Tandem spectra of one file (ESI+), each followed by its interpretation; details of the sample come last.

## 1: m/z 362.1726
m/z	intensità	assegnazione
327.1354	100	C17H24ClO4+ (loss of H2O + NH3)
183.0571	81	C10H12ClO+ (loss of C7H17NO4)
115.0391	54	C5H7O3+
99.0446	50	C5H7O2+
309.1249	50	C17H22ClO3+ (loss of 2 H2O + NH3)
197.0729	44	C11H14ClO+ (loss of C6H15NO4)
165.0910	38	C10H13O2+ (loss of C7H16ClNO3)
129.0548	37	C6H9O3+
97.0652	36	C6H9O+
95.0860	33	C7H11+
225.0679	31
119.0856	29	C9H11+
109.1015	27	C8H13+
345.1461	26	C17H26ClO5+ (loss of NH3)
195.1374	24
327.1788	22
123.0809	21
227.1425	21
263.1206	19	C16H20ClO+ (loss of CH9NO4)
111.0808	19	C7H11O+
245.1529	19
157.0860	18	C8H13O3+
202.9884	18
179.0701	17	C10H11O3+ (loss of C7H18ClNO2)
267.1141	16	C15H20ClO2+ (loss of C2H9NO3)
321.2040	16
281.1304	15	C16H22ClO2+ (loss of CH7NO3)
181.0780	14	C11H14Cl+ (loss of C6H15NO5)
Identity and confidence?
Likely formula C17H25ClO5 ([M+NH4]+, ion C17H29ClNO5+). tR 576 s.

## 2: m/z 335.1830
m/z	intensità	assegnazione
335.1822	100	C17H28NaO5+ precursor
317.2083	78
247.2032	77	C15H28NaO+ (loss of C2O4)
261.1848	42	C17H25O2+ (loss of H3NaO3)
202.9892	22
273.2185	22
123.0806	19
317.1728	13	C17H26NaO4+ (loss of H2O)
165.0907	10	C10H13O2+ (loss of C7H15NaO3)
233.0788	9	C11H14NaO4+ (loss of C6H14O)
119.0861	8	C9H11+
289.2145	8
185.1539	7	C11H21O2+ (loss of C6H7NaO3)
99.0809	7	C6H11O+
137.0958	6
95.0862	6	C7H11+
109.1016	6	C8H13+
121.1013	6
111.0811	6	C7H11O+
109.0653	5	C7H9O+
107.0860	5	C8H11+
81.0705	5	C6H9+
275.1631	5	C15H24NaO3+ (loss of C2H4O2)
205.0847	5	C10H14NaO3+ (loss of C7H14O2)
111.0056	5	C3H4NaO3+
97.0653	4	C6H9O+
277.1788	4	C15H26NaO3+ (loss of C2H2O2)
159.1171	4	C12H15+ (loss of C5H13NaO5)
Identity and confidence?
Likely formula C17H28O5 ([M+Na]+, ion C17H28NaO5+). tR 577 s.

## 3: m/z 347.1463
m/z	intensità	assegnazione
291.0838	100	C13H16NaO6+ (loss of C4H8)
347.1459	48	C17H24NaO6+ precursor
329.1744	35
287.1636	15
95.0858	11	C7H11+
123.0807	9
81.0705	8	C6H9+
109.0652	8	C7H9O+
107.0857	7	C8H11+
97.0654	7	C6H9O+
109.1015	7	C8H13+
80.9486	6
91.0549	5	C7H7+
121.1014	5
119.0857	5	C9H11+
83.0859	5	C6H11+
113.0603	5	C6H9O2+
111.0809	5	C7H11O+
123.1171	5	C9H15+
175.1127	4	C12H15O+ (loss of C5H9NaO5)
179.1064	4	C11H15O2+ (loss of C6H9NaO4)
135.1172	4	C10H15+
Best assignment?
Likely formula C17H24O6 ([M+Na]+, ion C17H24NaO6+). tR 579 s.

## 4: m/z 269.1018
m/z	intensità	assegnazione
95.0860	100	C7H11+ (loss of C6H6O6)
109.1015	98	C8H13+ (loss of C5H4O6)
251.2003	92
121.1015	76
107.0860	68	C8H11+ (loss of C5H6O6)
149.0963	63	C10H13O+ (loss of C3H4O5)
123.1171	53	C9H15+ (loss of C4H2O6)
269.1020	52	C13H17O6+ precursor
123.0807	51
223.0967	50	C12H15O4+ (loss of CH2O2)
135.1169	50	C10H15+ (loss of C3H2O6)
83.0862	48	C6H11+ (loss of C7H6O6)
137.0964	48
119.0858	47	C9H11+ (loss of C4H6O6)
81.0705	47	C6H9+ (loss of C7H8O6)
97.0653	45	C6H9O+ (loss of C7H8O5)
251.0914	42	C13H15O5+ (loss of H2O)
133.1011	40	C10H13+ (loss of C3H4O6)
109.0652	37	C7H9O+ (loss of C6H8O5)
111.0810	35	C7H11O+ (loss of C6H6O5)
195.1017	34	C11H15O3+ (loss of C2H2O3)
251.1642	31
167.0339	31	C8H7O4+ (loss of C5H10O2)
93.0704	31	C7H9+ (loss of C6H8O6)
153.0909	31	C9H13O2+ (loss of C4H4O4)
125.0961	30	C8H13O+ (loss of C5H4O5)
191.1793	29
233.1900	28
Annotation?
Likely formula C13H16O6 ([M+H]+, ion C13H17O6+). tR 579 s.

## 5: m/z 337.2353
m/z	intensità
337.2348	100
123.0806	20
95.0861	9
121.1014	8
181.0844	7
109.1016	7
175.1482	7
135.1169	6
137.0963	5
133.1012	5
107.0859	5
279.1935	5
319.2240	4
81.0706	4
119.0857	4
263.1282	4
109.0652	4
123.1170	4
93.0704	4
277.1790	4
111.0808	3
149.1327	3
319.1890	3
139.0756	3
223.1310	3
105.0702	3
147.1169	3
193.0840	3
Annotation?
Small ions: 135.1169 C10H15+, 133.1012 C10H13+, 123.1170 C9H15+, 119.0857 C9H11+, 111.0808 C7H11O+, 109.1016 C8H13+, 109.0652 C7H9O+, 107.0859 C8H11+, 105.0702 C8H9+, 95.0861 C7H11+, 93.0704 C7H9+, 81.0706 C6H9+. Formula candidates: C18H34NaO4+ (score 0.16, explains 96%). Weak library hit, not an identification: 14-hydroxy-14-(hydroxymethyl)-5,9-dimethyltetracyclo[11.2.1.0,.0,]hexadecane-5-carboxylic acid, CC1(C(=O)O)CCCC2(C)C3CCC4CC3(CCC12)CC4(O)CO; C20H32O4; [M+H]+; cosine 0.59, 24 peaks. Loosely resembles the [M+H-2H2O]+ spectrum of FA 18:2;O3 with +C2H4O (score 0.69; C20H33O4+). tR 580 s.

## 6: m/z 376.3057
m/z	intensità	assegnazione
135.1169	100	C10H15+
111.0808	35	C7H11O+
95.0861	34	C7H11+
121.1013	27
191.1796	27	C14H23+ (loss of C6H19NO5)
107.0860	25	C8H11+
109.1016	24	C8H13+
151.0965	21	C6H15O4+
97.0653	19	C6H9O+
83.0861	19	C6H11+
171.1018	17	C9H15O3+
93.0704	17	C7H9+
153.1276	14	C10H17O+
89.0602	14
99.0446	12	C5H7O2+
125.0962	12	C8H13O+
335.1818	11
149.1324	11	C11H17+
119.0857	10	C9H11+
81.0705	9	C6H9+
123.1166	8	C9H15+
335.2199	8
123.0804	8
99.0808	8	C6H11O+
133.0862	7
155.1071	7	C9H15O2+
137.0964	5
109.0654	5	C7H9O+
Best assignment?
Likely formula C20H38O5 ([M+NH4]+, ion C20H42NO5+). tR 580 s.

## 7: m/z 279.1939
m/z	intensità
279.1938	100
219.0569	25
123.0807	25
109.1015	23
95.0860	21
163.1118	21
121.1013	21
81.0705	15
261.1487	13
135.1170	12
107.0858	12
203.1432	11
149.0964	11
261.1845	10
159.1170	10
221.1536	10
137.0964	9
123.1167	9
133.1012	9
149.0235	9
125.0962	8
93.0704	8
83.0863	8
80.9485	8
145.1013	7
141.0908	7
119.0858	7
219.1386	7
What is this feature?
Precursor loses H2O to 261.1845. Small ions: 159.1170 C12H15+, 149.0964 C10H13O+, 145.1013 C11H13+, 135.1170 C10H15+, 133.1012 C10H13+, 123.1167 C9H15+, 119.0858 C9H11+, 109.1015 C8H13+, 107.0858 C8H11+, 95.0860 C7H11+, 83.0863 C6H11+, 81.0705 C6H9+. tR 580 s.

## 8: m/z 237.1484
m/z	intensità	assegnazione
219.1016	100
177.0910	74	C11H13O2+ (loss of C3H8O)
137.0961	72
191.1067	65	C12H15O2+ (loss of C2H6O)
237.1483	47	C14H21O3+ precursor
101.0238	37	C4H5O3+ (loss of C10H16)
121.1014	33
179.1065	25	C11H15O2+ (loss of C3H6O)
123.0807	23
219.1358	21
153.0912	20	C9H13O2+ (loss of C5H8O)
173.0961	19	C12H13O+ (loss of C2H8O2)
119.0858	19	C9H11+ (loss of C5H10O3)
191.0706	19
107.0859	18	C8H11+ (loss of C6H10O3)
95.0860	17	C7H11+ (loss of C7H10O3)
109.1016	17	C8H13+ (loss of C6H8O3)
149.0960	16	C10H13O+ (loss of C4H8O2)
159.1170	15	C12H15+ (loss of C2H6O3)
181.0496	14
81.0705	14	C6H9+ (loss of C8H12O3)
93.0704	12	C7H9+ (loss of C7H12O3)
161.1326	12	C12H17+ (loss of C2H4O3)
135.1168	12	C10H15+ (loss of C4H6O3)
191.1431	12	C13H19O+ (loss of CH2O2)
219.1727	12
163.1118	11	C11H15O+ (loss of C3H6O2)
163.0752	11	C10H11O2+ (loss of C4H10O)
What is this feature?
Ion formula C14H21O3+; adduct and structure open. tR 580 s.

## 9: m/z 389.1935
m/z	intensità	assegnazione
243.0991	100	C13H16NaO3+ (loss of C7H14O3)
389.1927	87	C20H30NaO6+ precursor
300.1331	86	C16H21NaO4+•
258.0861	32	C13H15NaO4+•
141.0908	20	C8H13O2+
123.0808	18
97.0654	17	C6H9O+
95.0860	17	C7H11+
111.0809	13	C7H11O+
81.0706	12	C6H9+
285.1100	12	C15H18NaO4+ (loss of C5H12O2)
121.1016	11
99.0807	11	C6H11O+
290.0769	11	C13H15NaO6+•
316.1275	11	C16H21NaO5+•
241.1206	11	C14H18NaO2+ (loss of C6H12O4)
333.1345	11
155.1066	11	C9H15O2+
109.1017	11	C8H13+
137.0962	11
109.0652	10	C7H9O+
199.0732	10	C11H12NaO2+ (loss of C9H18O4)
107.0861	9	C8H11+
99.0445	8	C5H7O2+
202.9890	8
142.0943	7
135.0803	7	C9H11O+
149.0962	7	C10H13O+
What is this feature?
Ion formula probably C20H30NaO6+. tR 581 s.

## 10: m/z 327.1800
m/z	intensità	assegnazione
111.0808	100	C7H11O+
207.1017	95	C12H15O3+ (loss of C5H12O3)
208.1051	93
236.0998	82
98.9847	62
97.0653	61	C6H9O+
139.0754	59
115.0393	57	C5H7O3+
225.1123	52	C12H17O4+ (loss of C5H10O2)
227.1044	50
226.1151	47
109.1014	45	C8H13+
253.1071	43	C13H17O5+ (loss of C4H10O)
123.0807	41
235.0965	40
95.0860	40	C7H11+
254.1104	38
310.1726	35
121.1015	33
137.0962	31
112.0843	27
83.0863	27	C6H11+
93.0705	26	C7H9+
153.0916	25	C9H13O2+ (loss of C8H14O4)
127.0156	25
309.1707	25	C17H25O5+ (loss of H2O)
119.0857	23	C9H11+
81.0705	23	C6H9+
What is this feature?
Likely formula C17H26O6 ([M+H]+, ion C17H27O6+). tR 582 s.

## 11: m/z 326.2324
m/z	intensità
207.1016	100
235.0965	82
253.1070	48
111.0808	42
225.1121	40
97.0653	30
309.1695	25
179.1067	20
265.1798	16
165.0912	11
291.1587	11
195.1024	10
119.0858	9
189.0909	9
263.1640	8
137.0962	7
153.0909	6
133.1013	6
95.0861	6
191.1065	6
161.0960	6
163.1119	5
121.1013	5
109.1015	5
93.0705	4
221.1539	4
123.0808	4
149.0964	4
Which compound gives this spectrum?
Ion formula probably C18H32NO4+. Much of the strong signal is not assigned to this ion. tR 582 s.

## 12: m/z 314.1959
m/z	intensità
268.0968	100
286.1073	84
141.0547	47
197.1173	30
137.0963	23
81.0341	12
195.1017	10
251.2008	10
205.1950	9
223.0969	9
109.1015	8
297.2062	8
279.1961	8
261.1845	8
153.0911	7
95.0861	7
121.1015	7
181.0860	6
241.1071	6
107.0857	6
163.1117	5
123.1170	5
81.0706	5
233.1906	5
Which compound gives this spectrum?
Likely formula C16H24O5 ([M+NH4]+, ion C16H28NO5+). Much of the strong signal is not assigned to this ion. tR 583 s.

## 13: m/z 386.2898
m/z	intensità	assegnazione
97.0653	100	C6H9O+
95.0860	85	C7H11+
109.1016	69	C8H13+
123.0807	67
155.1067	60	C9H15O2+
111.0809	49	C7H11O+
121.1015	45
219.1740	43
153.0911	43	C9H13O2+
333.2426	38	C21H33O3+ (loss of 2 H2O + NH3)
107.0859	35	C8H11+
137.0960	35
181.1225	34	C11H17O2+
113.0602	33	C6H9O2+
99.0445	31	C5H7O2+
139.0753	31
149.0960	30	C10H13O+
81.0704	30	C6H9+
123.1170	27	C9H15+
305.2485	25	C20H33O2+ (loss of CH7NO3)
141.0909	24	C8H13O2+
99.0809	23	C6H11O+
368.1853	23
93.0703	23	C7H9+
135.1164	22	C10H15+
125.0964	21	C8H13O+
163.1121	18	C11H15O+
351.2537	17	C21H35O4+ (loss of H2O + NH3)
What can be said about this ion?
Likely formula C21H36O5 ([M+NH4]+, ion C21H40NO5+). tR 583 s.
Candidates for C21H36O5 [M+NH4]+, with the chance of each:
- CCC1OC(=O)C(C)C(O)C(C)C(O)C(C)CC(C)C(=O)C(C)=CC1C (0.15)
- not listed (0.85)

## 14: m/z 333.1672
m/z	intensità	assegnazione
333.1670	100	C17H26NaO5+ precursor
123.0806	9
200.9908	7
95.0861	6	C7H11+
315.1952	6
109.1017	5	C8H13+
97.0654	5	C6H9O+
135.1175	4	C10H15+ (loss of C7H11NaO5)
119.0857	4	C9H11+
121.1014	4
137.0964	4
193.0865	4	C11H13O3+ (loss of C6H13NaO2)
259.1692	4	C17H23O2+ (loss of H3NaO3)
99.0809	4	C6H11O+
99.0446	3	C5H7O2+
81.0704	3	C6H9+
136.1205	3
135.0807	3	C9H11O+ (loss of C8H15NaO4)
107.0859	3	C8H11+
105.0338	3	C7H5O+
93.0704	3	C7H9+
275.1636	3
177.0893	3	C9H14NaO2+ (loss of C8H12O3)
133.1016	3	C10H13+
109.0652	3	C7H9O+
111.0808	3	C7H11O+
179.0693	2	C8H12NaO3+ (loss of C9H14O2)
258.1559	2
Best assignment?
Likely formula C17H26O5 ([M+Na]+, ion C17H26NaO5+). tR 584 s.

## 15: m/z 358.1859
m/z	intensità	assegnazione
149.0961	100	C10H13O+
121.0650	28	C8H9O+
97.0653	14	C6H9O+
305.2112	12
207.1378	11	C13H19O2+ (loss of C4H9NO5)
155.1066	10	C9H15O2+
95.0860	10	C7H11+
109.1016	9	C8H13+
137.0598	9	C8H9O2+
165.0910	7	C10H13O2+ (loss of C7H15NO5)
323.2216	6
121.1014	5
109.0652	5	C7H9O+
341.1606	4	C17H25O7+ (loss of NH3)
Which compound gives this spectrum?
Ion formula probably C17H28NO7+. tR 585 s.

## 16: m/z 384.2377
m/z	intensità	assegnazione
343.1312	100
317.1748	52	C19H25O4+ (loss of CH9NO2)
335.1852	37	C19H27O5+ (loss of CH7NO)
237.1122	33	C13H17O4+ (loss of C7H17NO2)
151.1117	29	C10H15O+
139.0753	23
299.1637	22	C19H23O3+ (loss of CH11NO3)
179.1066	22	C11H15O2+
167.0705	19	C9H11O3+
123.0805	15
111.0808	13	C7H11O+
275.1642	13	C17H23O3+ (loss of C3H11NO3)
177.0912	13	C11H13O2+
109.1014	12	C8H13+
133.1013	12	C10H13+
95.0860	12	C7H11+
349.2014	12	C20H29O5+ (loss of H2O + NH3)
107.0859	11	C8H11+
195.1012	11	C11H15O3+ (loss of C9H19NO3)
97.0653	11	C6H9O+
367.2114	10	C20H31O6+ (loss of NH3)
137.0599	10	C8H9O2+
307.1895	9
229.1589	9
123.1169	9	C9H15+
109.0653	9	C7H9O+
121.1014	9
289.1806	8	C18H25O3+ (loss of C2H9NO3)
Which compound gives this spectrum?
Likely formula C20H30O6 ([M+NH4]+, ion C20H34NO6+). tR 586 s.

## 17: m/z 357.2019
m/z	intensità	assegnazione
184.0969	100	C9H14NO3+ (loss of C8H15NO3)
357.2026	50	C17H29N2O6+ precursor
195.1016	42	C11H15O3+ (loss of C6H14N2O3)
238.1073	27	C12H16NO4+ (loss of C5H13NO2)
95.0861	21	C7H11+
119.0856	18	C9H11+
133.1013	17	C10H13+
123.0806	16
152.0705	16	C8H10NO2+
109.1017	16	C8H13+
121.1013	16
266.1017	15
107.0860	13	C8H11+
149.0962	12	C10H13O+
135.0806	12	C9H11O+
213.1123	12	C11H17O4+ (loss of C6H12N2O2)
224.0913	11	C11H14NO4+ (loss of C6H15NO2)
81.0705	11	C6H9+
316.1602	11
167.1068	10	C10H15O2+ (loss of C7H14N2O4)
177.0917	10	C11H13O2+ (loss of C6H16N2O4)
126.0914	9	C7H12NO+
123.1168	9	C9H15+
223.0973	8	C12H15O4+ (loss of C5H14N2O2)
97.0653	7	C6H9O+
90.9770	7
83.0499	7	C5H7O+
241.1068	7	C12H17O5+ (loss of C5H12N2O)
What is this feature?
Ion formula probably C17H29N2O6+. tR 587 s.

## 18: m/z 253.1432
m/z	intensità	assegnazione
197.1171	100	C11H17O3+ (loss of C3H4O)
123.0806	67
109.1015	59	C8H13+ (loss of C6H8O4)
253.1436	57	C14H21O4+ precursor
141.0546	57	C7H9O3+ (loss of C7H12O)
179.1067	52	C11H15O2+ (loss of C3H6O2)
95.0859	41	C7H11+ (loss of C7H10O4)
137.0961	39
211.1327	36	C12H19O3+ (loss of C2H2O)
175.0753	35	C11H11O2+ (loss of C3H10O2)
235.1150	35
111.0807	34	C7H11O+ (loss of C7H10O3)
121.1014	33
107.0857	33	C8H11+ (loss of C6H10O4)
81.0704	26	C6H9+ (loss of C8H12O4)
235.1691	25
151.1117	24	C10H15O+ (loss of C4H6O3)
133.1012	24	C10H13+ (loss of C4H8O4)
153.0912	24	C9H13O2+ (loss of C5H8O2)
207.1010	23
123.1170	22	C9H15+ (loss of C5H6O4)
235.2054	22
119.0858	21	C9H11+ (loss of C5H10O4)
167.1066	21	C10H15O2+ (loss of C4H6O2)
151.0754	20	C9H11O2+ (loss of C5H10O2)
217.1950	19
83.0860	19	C6H11+ (loss of C8H10O4)
135.0807	18	C9H11O+ (loss of C5H10O3)
Annotation?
Likely formula C14H20O4 ([M+H]+, ion C14H21O4+). tR 593 s.

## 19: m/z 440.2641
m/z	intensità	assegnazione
265.1796	100	C16H25O3+ (loss of C7H13NO4)
349.2369	67	C21H33O4+ (loss of C2H5NO3)
113.0600	33	C6H9O2+
153.0908	19	C9H13O2+
97.0652	18	C6H9O+
123.0806	17
176.9728	13
95.0860	11	C7H11+
440.2682	10	C23H38NO7+ precursor
111.0809	10	C7H11O+
339.1785	10
109.0651	9	C7H9O+
137.0960	9
121.1015	8
109.1014	8	C8H13+
99.0445	8	C5H7O2+
181.1224	8	C11H17O2+
93.0703	7	C7H9+
179.1069	7	C11H15O2+
119.0857	7	C9H11+
237.1118	7	C13H17O4+
299.2584	7	C18H35O3+ (loss of C5H3NO4)
81.0704	7	C6H9+
139.0753	6
191.1059	6
149.0960	6	C10H13O+
125.0964	6	C8H13O+
107.0858	5	C8H11+
What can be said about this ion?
Ion formula probably C23H38NO7+. tR 593 s.

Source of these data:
MS platform: Q Exactive
Method: IODA acquisition, positive mode
Run type: blank
Project: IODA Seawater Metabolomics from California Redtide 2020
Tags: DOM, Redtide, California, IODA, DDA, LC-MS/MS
